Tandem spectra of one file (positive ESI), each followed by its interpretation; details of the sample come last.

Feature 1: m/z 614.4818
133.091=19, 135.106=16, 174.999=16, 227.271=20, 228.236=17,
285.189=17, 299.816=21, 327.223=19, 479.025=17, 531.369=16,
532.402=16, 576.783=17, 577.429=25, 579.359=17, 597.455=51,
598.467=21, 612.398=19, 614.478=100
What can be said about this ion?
Composition C31H68NO10+; not identified further. A better scan would help confirm this. RT 416 s.

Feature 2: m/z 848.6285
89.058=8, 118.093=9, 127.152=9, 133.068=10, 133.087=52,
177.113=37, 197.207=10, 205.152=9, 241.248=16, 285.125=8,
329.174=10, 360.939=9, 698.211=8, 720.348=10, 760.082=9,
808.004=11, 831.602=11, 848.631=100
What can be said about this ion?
Best ion formula, uncertain: C42H90NO15+. RT 429 s.

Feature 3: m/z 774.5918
89.058=4 C4H9O2+, 112.123=5, 113.131=4 C8H17+, 117.090=6 C6H13O2+, 133.085=28 C6H13O3+,
135.103=4 C6H15O3+, 154.167=6, 155.177=5, 164.985=4, 177.115=8,
212.240=4, 221.138=4 C10H21O5+, 283.161=5, 299.296=8 C19H39O2+, 327.291=5 C20H39O3+,
511.411=5, 757.568=10 C39H81O13+ (NH3 lost), 774.593=100 C39H84NO13+ (precursor)
Which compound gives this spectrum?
Best ion formula, uncertain: C39H84NO13+. RT 451 s.

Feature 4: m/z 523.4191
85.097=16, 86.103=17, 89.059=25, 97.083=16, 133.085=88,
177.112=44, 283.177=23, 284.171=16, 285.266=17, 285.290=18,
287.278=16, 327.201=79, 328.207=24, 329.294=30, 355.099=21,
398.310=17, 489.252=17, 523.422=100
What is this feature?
Best ion formula, uncertain: C28H59O8+. RT 439 s.

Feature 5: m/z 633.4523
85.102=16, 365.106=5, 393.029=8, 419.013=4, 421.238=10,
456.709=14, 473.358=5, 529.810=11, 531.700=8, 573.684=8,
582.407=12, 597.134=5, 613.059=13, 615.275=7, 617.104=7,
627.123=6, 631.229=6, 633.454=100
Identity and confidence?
Best ion formula, uncertain: C32H66NaO10+. Another ion of the same compound would help confirm this. RT 439 s.

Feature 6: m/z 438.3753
89.062=19, 133.088=29, 237.210=13, 239.150=34 C10H23O6+, 269.177=17,
285.344=7, 313.151=9, 346.969=16, 349.280=12, 355.114=12,
375.352=15, 377.326=13 C21H45O5+ (C2H7NO lost), 418.271=13, 421.185=10, 421.353=100 C23H49O6+ (NH3 lost),
422.355=21, 436.268=12, 438.379=9 C23H52NO6+ (precursor)
Annotation?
Best ion formula, uncertain: C23H52NO6+. Another ion of the same compound would help confirm this. RT 421 s.

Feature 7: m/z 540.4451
89.061=6, 133.044=4, 133.086=26, 177.113=15, 221.138=9,
239.150=5 C10H23O6+, 283.178=5, 285.279=10 C18H37O2+, 327.203=11 C14H31O8+, 329.301=5,
457.352=5, 479.399=4 C26H55O7+ (C2H7NO lost), 523.421=88 C28H59O8+ (NH3 lost), 524.422=16, 525.420=8,
540.449=100 C28H62NO8+ (precursor)
Best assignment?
Tentatively CCCCCCCCCCCCCCOCCOCCOCCOCCOCCOCCOCCO or a related isomer (C28H58O8, [M+NH4]+). RT 439 s.
Ranked candidates for C28H58O8 [M+NH4]+: CCCCCCCCCCCCCCOCCOCCOCCOCCOCCOCCOCCO: 61% | none of these: 39%

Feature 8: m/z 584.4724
89.060=10 C4H9O2+, 97.100=6 C7H13+, 133.051=6 C5H9O4+, 133.085=19 C6H13O3+, 134.091=11,
135.101=6 C6H15O3+, 177.112=9 C8H17O4+, 178.112=7, 221.139=8 C10H21O5+, 265.163=6 C12H25O6+,
285.276=8 C18H37O2+, 371.228=9 C16H35O9+, 502.384=7, 502.534=6, 567.445=36 C30H63O9+ (NH3 lost),
568.453=18, 569.499=6, 584.472=100 C30H66NO9+ (precursor)
Annotation?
[M+NH4]+ of C30H62O9; probably CCCCCCCCCCCCCCOCCOCCOCCOCCOCCOCCOCCOCCO or a near isomer. RT 439 s.
Ranked candidates for C30H62O9 [M+NH4]+: CCCCCCCCCCCCCCOCCOCCOCCOCCOCCOCCOCCOCCO: 73% | none of these: 27%

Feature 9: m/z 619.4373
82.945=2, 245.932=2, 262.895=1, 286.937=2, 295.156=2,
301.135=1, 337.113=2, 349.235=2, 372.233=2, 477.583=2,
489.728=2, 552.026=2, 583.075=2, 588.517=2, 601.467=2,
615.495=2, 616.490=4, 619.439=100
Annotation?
Best ion formula, uncertain: C31H64NaO10+. Another ion of the same compound would help confirm this. RT 416 s.

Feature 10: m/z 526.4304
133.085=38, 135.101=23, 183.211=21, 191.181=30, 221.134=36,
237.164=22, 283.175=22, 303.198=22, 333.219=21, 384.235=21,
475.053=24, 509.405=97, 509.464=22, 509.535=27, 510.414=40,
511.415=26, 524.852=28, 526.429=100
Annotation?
Best ion formula, uncertain: C27H60NO8+. A better scan would help confirm this. RT 419 s.

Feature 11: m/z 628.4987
89.061=11 C4H9O2+, 97.056=5, 133.086=23 C6H13O3+, 134.087=4, 138.026=4,
141.166=4, 177.114=5 C8H17O4+, 197.229=7, 238.118=4, 309.156=4 C13H25O8+,
415.198=4, 415.254=6 C18H39O10+, 435.373=5 C24H51O6+, 487.333=4, 545.406=7,
611.472=23 C32H67O10+ (NH3 lost), 612.467=5 C31H66NO10+ (CH4 lost), 628.498=100 C32H70NO10+ (precursor)
Identity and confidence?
Best ion formula, uncertain: C32H70NO10+. RT 437 s.

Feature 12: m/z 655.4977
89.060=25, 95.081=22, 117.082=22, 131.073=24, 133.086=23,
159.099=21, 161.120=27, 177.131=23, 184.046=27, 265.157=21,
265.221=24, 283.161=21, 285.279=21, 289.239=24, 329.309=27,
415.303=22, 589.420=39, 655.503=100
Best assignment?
Best ion formula, uncertain: C34H71O11+. A better scan would help confirm this. Much of the strong signal is not assigned to this ion. RT 437 s.

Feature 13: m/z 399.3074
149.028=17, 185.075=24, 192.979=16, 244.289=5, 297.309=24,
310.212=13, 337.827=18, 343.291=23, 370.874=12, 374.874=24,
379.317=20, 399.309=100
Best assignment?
Composition C21H44NaO5+; not identified further. Another ion of the same compound would help confirm this. Much of the strong signal is not assigned to this ion. RT 423 s.

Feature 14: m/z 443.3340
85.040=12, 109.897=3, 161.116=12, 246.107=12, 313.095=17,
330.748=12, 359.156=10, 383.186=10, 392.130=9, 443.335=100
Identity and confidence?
Best ion formula, uncertain: C23H48NaO6+. Another ion of the same compound would help confirm this. RT 414 s.

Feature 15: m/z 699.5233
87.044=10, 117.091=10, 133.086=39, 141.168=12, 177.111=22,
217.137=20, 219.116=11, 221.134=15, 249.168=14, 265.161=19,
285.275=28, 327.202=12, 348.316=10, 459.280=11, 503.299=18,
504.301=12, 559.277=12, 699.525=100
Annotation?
Best ion formula, uncertain: C36H75O12+. A better scan would help confirm this. RT 434 s.

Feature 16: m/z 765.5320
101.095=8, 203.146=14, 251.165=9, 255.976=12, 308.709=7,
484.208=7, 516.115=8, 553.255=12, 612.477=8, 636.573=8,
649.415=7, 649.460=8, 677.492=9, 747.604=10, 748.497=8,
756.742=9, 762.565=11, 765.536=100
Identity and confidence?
Best ion formula, uncertain: C38H78NaO13+. Another ion of the same compound would help confirm this. RT 435 s.

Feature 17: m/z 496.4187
133.088=16, 161.115=9, 177.110=12, 197.226=9 C14H29+, 265.167=6 C12H25O6+,
283.176=17 C12H27O7+, 284.171=6 C11H26NO7+, 285.281=9, 329.288=8, 347.269=5,
411.235=5, 479.393=100 C26H55O7+ (NH3 lost), 480.401=26, 481.404=10, 481.438=6,
494.491=9, 494.565=48, 496.422=64 C26H58NO7+ (precursor)
Best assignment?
C26H58NO7+; most likely C26H54O7 as [M+NH4]+. No structure assigned. A better scan would help confirm this. RT 439 s.
Ranked candidates for C26H54O7 [M+NH4]+: 3,6,9,12,15,18-Hexaoxadotriacontan-1-ol, CCCCCCCCCCCCCCOCCOCCOCCOCCOCCOCCO: 30% | none of these: 70%

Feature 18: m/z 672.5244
89.060=10 C4H9O2+, 97.100=5 C7H13+, 111.116=6 C8H15+, 117.093=8, 127.150=6 C9H19+,
131.092=4, 133.085=14 C6H13O3+, 177.111=21 C8H17O4+, 178.116=5, 221.139=7 C10H21O5+,
265.164=9 C12H25O6+, 285.275=5, 329.309=4, 443.757=4, 459.280=5 C20H43O11+,
655.500=23 C34H71O11+ (NH3 lost), 656.504=8, 672.524=100 C34H74NO11+ (precursor)
Best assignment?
Tentatively CCCCCCCCCCCCCCOCCOCCOCCOCCOCCOCCOCCOCCOCCOCCO or a related isomer (C34H70O11, [M+NH4]+). RT 435 s.
Ranked candidates for C34H70O11 [M+NH4]+: CCCCCCCCCCCCCCOCCOCCOCCOCCOCCOCCOCCOCCOCCOCCO: 51% | none of these: 49%

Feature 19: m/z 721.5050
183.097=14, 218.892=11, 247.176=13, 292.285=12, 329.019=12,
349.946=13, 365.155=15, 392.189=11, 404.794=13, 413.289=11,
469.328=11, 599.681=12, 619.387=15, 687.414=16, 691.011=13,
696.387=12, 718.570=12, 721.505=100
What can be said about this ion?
Best ion formula, uncertain: C36H74NaO12+. Another ion of the same compound would help confirm this. Much of the strong signal is not assigned to this ion. RT 436 s.

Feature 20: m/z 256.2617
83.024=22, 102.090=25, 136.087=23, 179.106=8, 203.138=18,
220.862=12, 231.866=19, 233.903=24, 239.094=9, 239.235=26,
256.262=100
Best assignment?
Best ion formula, uncertain: C16H34NO+. RT 425 s.

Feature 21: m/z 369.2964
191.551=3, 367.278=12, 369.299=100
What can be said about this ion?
Best ion formula, uncertain: C20H42NaO4+. Another ion of the same compound would help confirm this. RT 443 s.

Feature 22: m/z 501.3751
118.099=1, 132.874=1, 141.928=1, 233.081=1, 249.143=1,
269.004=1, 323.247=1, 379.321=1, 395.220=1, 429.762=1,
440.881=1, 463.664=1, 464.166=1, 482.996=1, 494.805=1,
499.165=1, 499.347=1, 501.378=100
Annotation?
Best ion formula, uncertain: C26H54NaO7+. Another ion of the same compound would help confirm this. RT 441 s.

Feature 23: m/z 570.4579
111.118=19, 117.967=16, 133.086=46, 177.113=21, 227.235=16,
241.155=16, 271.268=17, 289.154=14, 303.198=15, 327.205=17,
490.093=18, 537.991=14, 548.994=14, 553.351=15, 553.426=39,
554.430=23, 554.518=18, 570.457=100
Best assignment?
Composition C29H64NO9+; not identified further. A better scan would help confirm this. RT 418 s.

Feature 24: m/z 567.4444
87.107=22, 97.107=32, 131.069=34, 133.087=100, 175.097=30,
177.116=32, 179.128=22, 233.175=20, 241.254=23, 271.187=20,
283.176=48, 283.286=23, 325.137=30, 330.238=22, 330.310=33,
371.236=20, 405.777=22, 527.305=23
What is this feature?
Best ion formula, uncertain: C30H63O9+. A better scan would help confirm this. Much of the strong signal is not assigned to this ion. RT 439 s.

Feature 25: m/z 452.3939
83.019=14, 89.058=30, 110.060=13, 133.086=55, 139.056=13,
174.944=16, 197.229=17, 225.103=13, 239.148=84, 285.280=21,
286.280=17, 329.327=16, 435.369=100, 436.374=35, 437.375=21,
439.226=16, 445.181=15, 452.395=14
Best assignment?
Tentatively CCCCCCCCCCCCCCOCCOCCOCCOCCOCCO or a related isomer (C24H50O6, [M+NH4]+). RT 441 s.

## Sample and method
Sample origin: Homo sapiens
Instrument: maXis
Material: skin swab, upper back
Time: Week 8
Clinical group: healthy
Method: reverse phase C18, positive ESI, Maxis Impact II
Project: Lululemon clothes study
Accession: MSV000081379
